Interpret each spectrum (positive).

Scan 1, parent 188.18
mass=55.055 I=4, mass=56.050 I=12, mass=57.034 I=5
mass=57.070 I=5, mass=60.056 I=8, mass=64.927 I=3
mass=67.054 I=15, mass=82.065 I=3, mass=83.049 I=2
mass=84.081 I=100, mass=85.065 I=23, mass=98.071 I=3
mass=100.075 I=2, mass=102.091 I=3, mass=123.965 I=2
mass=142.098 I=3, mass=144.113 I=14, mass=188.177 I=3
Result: No confident match or formula. It comes off at 704 s.

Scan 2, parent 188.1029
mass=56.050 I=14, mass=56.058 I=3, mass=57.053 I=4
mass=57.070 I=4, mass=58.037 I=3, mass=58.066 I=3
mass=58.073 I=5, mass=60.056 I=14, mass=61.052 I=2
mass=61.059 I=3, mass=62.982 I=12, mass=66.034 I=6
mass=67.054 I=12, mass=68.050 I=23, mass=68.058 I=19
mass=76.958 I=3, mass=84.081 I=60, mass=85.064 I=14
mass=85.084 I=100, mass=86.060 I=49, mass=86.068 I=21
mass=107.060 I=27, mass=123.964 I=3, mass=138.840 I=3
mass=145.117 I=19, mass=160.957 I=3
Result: By mass alone: 86.060 C4H8NO+, 84.081 C5H10N+, 68.050 C4H6N+, 67.054 C5H7+, 66.034 C4H4N+, 56.050 C3H6N+. Often a marker: 84.081 (lysine or pipecolate immonium); isomers are possible. It comes off at 705 s.

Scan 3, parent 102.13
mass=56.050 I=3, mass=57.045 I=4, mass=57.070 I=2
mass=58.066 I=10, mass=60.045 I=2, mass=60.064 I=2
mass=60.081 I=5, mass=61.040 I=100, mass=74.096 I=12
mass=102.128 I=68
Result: By mass alone: 58.066 C3H8N+. It comes off at 705 s.

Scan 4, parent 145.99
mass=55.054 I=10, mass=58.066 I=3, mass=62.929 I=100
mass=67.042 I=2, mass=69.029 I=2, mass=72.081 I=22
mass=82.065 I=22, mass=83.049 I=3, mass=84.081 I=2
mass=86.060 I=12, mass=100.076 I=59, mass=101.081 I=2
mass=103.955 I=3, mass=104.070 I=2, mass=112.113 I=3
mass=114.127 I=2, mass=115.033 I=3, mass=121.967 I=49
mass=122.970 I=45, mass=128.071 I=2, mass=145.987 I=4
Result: Likely inorganic or metal-containing ion. A better scan would help confirm this. Estimated probability 0.78. It comes off at 705 s.

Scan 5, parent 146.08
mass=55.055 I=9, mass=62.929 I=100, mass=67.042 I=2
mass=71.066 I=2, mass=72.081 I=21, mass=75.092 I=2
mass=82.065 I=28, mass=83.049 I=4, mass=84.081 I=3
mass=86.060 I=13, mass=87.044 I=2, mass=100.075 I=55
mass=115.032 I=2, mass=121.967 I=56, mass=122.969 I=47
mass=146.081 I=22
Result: By mass alone: 100.075 C5H10NO+, 86.060 C4H8NO+, 82.065 C5H8N+, 72.081 C4H10N+, 55.055 C4H7+. It comes off at 705 s.

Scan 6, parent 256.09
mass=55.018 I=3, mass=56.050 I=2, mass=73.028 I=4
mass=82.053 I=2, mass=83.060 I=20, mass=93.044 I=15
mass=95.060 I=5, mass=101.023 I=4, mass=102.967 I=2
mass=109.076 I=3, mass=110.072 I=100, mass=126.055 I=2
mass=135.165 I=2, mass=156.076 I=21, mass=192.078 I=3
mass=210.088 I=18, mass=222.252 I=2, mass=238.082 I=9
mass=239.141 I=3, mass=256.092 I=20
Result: By mass alone: 110.072 C5H8N3+, 95.060 C5H7N2+, 93.044 C5H5N2+, 83.060 C4H7N2+. Often a marker: 110.072 (histidine immonium); isomers are possible. It comes off at 705 s.

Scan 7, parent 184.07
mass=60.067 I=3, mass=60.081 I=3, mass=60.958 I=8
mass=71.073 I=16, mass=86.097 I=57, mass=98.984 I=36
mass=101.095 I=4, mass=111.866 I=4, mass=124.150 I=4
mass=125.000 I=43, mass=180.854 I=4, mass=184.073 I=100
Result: By mass alone: 60.081 C3H10N+. It comes off at 707 s.

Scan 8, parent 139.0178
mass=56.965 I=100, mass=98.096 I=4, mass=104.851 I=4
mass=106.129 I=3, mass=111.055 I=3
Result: Likely inorganic or metal-containing ion. Estimated probability 0.65. It comes off at 708 s.

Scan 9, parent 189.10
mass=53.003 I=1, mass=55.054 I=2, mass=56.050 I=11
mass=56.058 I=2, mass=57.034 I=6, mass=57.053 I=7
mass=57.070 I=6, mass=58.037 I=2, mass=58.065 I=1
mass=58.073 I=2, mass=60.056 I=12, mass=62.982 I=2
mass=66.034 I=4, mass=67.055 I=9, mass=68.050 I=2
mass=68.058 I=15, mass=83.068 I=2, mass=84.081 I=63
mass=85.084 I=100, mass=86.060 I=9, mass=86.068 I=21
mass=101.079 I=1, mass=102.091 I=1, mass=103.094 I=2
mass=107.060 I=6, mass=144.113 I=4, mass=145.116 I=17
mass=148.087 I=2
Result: By mass alone: 107.060 C6H7N2+, 86.060 C4H8NO+, 84.081 C5H10N+, 67.055 C5H7+, 57.070 C4H9+, 57.034 C3H5O+. Often a marker: 84.081 (lysine or pipecolate immonium); isomers are possible. It comes off at 708 s.

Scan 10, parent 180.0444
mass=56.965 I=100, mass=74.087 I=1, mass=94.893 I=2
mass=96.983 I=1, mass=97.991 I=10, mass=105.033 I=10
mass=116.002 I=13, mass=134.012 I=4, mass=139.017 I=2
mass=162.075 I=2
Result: Probably not a sample metabolite as such: calcium adduct ion, CaC6H10N3O+. Estimated probability 0.90. It comes off at 710 s.

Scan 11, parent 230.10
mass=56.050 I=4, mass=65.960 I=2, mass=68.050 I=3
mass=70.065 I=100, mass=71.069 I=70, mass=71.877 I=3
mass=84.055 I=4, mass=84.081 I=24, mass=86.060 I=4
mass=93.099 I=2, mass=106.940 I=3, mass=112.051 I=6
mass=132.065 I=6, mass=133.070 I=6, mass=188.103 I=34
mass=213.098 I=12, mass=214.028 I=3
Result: By mass alone: 132.065 C5H10NO3+, 112.051 C4H6N3O+, 84.081 C5H10N+, 70.065 C4H8N+. Often a marker: 84.081 (lysine or pipecolate immonium), 70.065 (proline immonium); isomers are possible. It comes off at 710 s.

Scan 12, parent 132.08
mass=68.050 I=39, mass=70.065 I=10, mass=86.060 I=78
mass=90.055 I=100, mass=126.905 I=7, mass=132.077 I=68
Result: By mass alone: 70.065 C4H8N+, 68.050 C4H6N+. It comes off at 711 s.

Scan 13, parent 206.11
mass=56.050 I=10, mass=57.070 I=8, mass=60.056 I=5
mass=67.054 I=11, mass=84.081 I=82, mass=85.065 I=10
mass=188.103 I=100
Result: No annotation. It comes off at 712 s.

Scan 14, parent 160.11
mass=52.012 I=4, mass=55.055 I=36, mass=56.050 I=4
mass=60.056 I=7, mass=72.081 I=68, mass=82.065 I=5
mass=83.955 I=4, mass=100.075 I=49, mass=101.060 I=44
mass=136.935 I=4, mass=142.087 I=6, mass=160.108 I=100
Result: By mass alone: 101.060 C5H9O2+, 82.065 C5H8N+, 72.081 C4H10N+, 56.050 C3H6N+. It comes off at 712 s.

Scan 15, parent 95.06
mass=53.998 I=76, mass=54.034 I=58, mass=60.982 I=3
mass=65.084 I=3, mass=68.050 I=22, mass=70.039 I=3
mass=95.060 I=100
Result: By mass alone: 68.050 C4H6N+, 54.034 C3H4N+. It comes off at 712 s.

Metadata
Source: Homo sapiens
Instrument: Q Exactive
Clinical group: resistant hypertension patients
Extract: chloroform/methanol/water (1:3:1)
Method: pHILIC, Q Exactive, positive mode MS/MS
Smoking: ExSmoker
Material: urine
Data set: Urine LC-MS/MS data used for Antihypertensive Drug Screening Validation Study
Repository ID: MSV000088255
